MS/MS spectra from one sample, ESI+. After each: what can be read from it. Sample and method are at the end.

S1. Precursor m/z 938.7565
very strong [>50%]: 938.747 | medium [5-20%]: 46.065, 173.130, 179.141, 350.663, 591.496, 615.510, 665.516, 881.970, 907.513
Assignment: Small ions: 46.065 C2H8N+.

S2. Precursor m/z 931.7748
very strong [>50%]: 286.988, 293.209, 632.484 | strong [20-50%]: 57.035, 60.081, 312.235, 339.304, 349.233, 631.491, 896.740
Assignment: Losses from the precursor: H2O + NH3 to 896.740. Small ions: 60.081 C3H10N+.

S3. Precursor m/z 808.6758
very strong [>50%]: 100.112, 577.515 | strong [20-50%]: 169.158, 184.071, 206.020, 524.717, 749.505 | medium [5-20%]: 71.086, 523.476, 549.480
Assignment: Small ions: 100.112 C6H14N+, 71.086 C5H11+.

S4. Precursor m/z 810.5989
very strong [>50%]: 184.072 [C5H15NO4P+], 810.598 [precursor] | strong [20-50%]: 86.061 [C4H8NO+] | medium [5-20%]: 44.050 [C2H6N+], 437.402, 525.475, 535.453, 579.516 [C40H67O2+], 580.516, 627.527
Assignment: Probably PC 38:4, C46H84NO8P, as [M+H]+.

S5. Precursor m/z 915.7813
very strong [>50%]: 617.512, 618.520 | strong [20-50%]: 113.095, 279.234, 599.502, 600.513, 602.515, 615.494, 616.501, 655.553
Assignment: No confident match or formula.

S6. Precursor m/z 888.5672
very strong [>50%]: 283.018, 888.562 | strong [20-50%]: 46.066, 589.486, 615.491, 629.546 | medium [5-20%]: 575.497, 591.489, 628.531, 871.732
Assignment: Unassigned.

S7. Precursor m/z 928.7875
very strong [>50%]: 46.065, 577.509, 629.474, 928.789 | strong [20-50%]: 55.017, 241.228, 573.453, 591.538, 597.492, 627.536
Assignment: Small ions: 55.017 C3H3O+, 46.065 C2H8N+.

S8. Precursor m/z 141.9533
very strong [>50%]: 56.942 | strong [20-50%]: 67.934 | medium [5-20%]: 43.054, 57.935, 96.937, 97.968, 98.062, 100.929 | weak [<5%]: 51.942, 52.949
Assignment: Reads as inorganic or metal-containing ion.

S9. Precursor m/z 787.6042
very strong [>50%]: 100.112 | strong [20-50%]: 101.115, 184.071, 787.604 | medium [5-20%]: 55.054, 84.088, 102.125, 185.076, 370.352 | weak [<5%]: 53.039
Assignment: Small ions: 100.112 C6H14N+, 55.054 C4H7+.

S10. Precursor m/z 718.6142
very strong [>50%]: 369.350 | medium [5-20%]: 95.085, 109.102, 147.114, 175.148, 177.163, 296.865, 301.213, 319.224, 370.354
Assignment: Small ions: 109.102 C8H13+, 95.085 C7H11+.

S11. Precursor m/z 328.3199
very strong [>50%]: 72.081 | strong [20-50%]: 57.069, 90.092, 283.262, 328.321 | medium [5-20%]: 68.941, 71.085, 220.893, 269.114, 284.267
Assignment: Formula candidates: C20H42NO2+ (score 0.63, explains 48%). If right, neutral C20H41NO2, [M+H]+. Assuming C20H42NO2+: fragment formulas: 283.262 C18H35O2+, 90.092 C4H12NO+, 72.081 C4H10N+, 71.085 C5H11+, 57.069 C4H9+. Losses from the precursor: C2H7N to 283.262.

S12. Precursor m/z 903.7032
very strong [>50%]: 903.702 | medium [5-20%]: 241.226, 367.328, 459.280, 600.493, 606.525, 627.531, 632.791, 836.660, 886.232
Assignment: No annotation.

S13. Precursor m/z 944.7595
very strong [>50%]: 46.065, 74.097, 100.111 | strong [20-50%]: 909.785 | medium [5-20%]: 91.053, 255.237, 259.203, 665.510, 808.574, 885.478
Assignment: Small ions: 74.097 C4H12N+, 46.065 C2H8N+.

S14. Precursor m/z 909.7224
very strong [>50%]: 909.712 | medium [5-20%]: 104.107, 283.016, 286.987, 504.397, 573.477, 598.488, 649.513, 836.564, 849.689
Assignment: Small ions: 104.107 C5H14NO+.

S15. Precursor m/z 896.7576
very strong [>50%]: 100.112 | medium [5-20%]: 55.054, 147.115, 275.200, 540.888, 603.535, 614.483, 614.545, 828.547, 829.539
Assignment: Small ions: 100.112 C6H14N+, 55.054 C4H7+.

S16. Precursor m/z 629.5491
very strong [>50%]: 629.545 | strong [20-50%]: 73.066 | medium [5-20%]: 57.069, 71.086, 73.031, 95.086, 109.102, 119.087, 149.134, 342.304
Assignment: Small ions: 109.102 C8H13+, 95.086 C7H11+, 73.066 C4H9O+, 71.086 C5H11+, 57.069 C4H9+.

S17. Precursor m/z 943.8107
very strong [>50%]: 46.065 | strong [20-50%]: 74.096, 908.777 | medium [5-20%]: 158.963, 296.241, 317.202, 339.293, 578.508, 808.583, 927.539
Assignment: Small ions: 74.096 C4H12N+, 46.065 C2H8N+.

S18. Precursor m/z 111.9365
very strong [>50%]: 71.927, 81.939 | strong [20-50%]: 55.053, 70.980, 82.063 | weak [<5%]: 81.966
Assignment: Reads as inorganic or metal-containing ion.

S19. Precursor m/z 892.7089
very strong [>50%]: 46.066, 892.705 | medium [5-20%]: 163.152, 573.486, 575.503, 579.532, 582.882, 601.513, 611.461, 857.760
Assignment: Small ions: 46.066 C2H8N+.

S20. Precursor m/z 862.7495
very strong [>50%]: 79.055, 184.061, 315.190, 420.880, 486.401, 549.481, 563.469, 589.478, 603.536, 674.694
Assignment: Tentative composition C53H100NO7+. This spectrum alone may not be enough to confirm it.

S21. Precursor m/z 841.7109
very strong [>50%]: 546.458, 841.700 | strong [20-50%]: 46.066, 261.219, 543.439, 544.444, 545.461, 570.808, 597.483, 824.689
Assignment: No annotation.

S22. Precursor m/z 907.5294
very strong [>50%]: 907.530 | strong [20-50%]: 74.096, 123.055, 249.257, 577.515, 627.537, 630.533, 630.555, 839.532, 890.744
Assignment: Small ions: 74.096 C4H12N+.

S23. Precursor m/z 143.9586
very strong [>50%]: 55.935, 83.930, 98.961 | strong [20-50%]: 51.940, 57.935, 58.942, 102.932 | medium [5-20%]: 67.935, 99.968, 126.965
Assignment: Reads as inorganic or metal-containing ion.

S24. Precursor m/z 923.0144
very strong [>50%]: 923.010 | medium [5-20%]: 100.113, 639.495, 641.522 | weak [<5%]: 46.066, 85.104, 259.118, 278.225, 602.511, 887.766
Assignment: Small ions: 100.113 C6H14N+.

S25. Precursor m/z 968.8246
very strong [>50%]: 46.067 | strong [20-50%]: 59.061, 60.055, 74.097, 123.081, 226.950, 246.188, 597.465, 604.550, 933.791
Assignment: Small ions: 123.081 C8H11O+, 74.097 C4H12N+, 59.061 C2H7N2+.

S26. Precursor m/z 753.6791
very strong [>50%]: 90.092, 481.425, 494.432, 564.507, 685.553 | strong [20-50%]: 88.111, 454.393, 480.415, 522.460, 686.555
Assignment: Small ions: 90.092 C4H12NO+, 88.111 C5H14N+.

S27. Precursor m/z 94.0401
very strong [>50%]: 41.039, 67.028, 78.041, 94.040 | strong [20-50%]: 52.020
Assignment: Ion C4H4N3+, likely [M+H]+ of C4H3N3; structure open.

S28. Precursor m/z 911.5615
very strong [>50%]: 911.556 [precursor] | strong [20-50%]: 283.018 [C6H13NaO9P+] | medium [5-20%]: 46.066, 179.176, 563.536, 633.567, 858.432 | weak [<5%]: 64.976, 226.953, 629.540
Assignment: Probably PI 38:3, C47H85O13P, as [M+Na]+.

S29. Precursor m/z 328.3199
very strong [>50%]: 72.081 [C4H10N+], 90.092 [C4H12NO+], 283.262 [C18H35O2+ (loss of C2H7N)] | strong [20-50%]: 98.985, 328.324 [precursor] | medium [5-20%]: 43.054 [C3H7+], 57.071 [C4H9+], 64.978, 133.086, 308.093
Assignment: Tentative composition C20H42NO2+. This spectrum alone may not be enough to confirm it.
Structure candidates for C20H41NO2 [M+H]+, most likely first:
1-(dimethylamino)ethyl hexadecanoate, CCCCCCCCCCCCCCCC(=O)OC(C)N(C)C (10%)
2-(dimethylamino)ethyl hexadecanoate, CCCCCCCCCCCCCCCC(=O)OCCN(C)C (8%)
not listed (82%)

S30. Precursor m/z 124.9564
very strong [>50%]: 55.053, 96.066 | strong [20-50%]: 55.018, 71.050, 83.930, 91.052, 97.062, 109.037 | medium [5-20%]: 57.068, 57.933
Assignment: No annotation.

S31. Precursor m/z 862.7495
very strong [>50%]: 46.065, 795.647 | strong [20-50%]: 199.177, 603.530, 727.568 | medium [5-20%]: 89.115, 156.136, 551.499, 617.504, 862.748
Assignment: Small ions: 46.065 C2H8N+.

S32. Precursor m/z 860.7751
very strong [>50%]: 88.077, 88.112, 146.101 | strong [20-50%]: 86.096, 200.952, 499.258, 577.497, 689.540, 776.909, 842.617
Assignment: Small ions: 88.112 C5H14N+, 88.077 C4H10NO+, 86.096 C5H12N+.

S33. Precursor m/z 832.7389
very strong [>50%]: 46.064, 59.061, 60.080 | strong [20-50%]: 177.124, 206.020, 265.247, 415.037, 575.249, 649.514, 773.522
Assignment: Ion formula C52H98NO6+; adduct and structure open.

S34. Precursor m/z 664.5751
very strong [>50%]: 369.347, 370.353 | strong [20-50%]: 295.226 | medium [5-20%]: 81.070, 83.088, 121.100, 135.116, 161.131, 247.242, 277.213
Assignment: Small ions: 81.070 C6H9+.

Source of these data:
Organism: Homo sapiens
Mass spectrometer: 6545 Q-TOF LC/MS
Project: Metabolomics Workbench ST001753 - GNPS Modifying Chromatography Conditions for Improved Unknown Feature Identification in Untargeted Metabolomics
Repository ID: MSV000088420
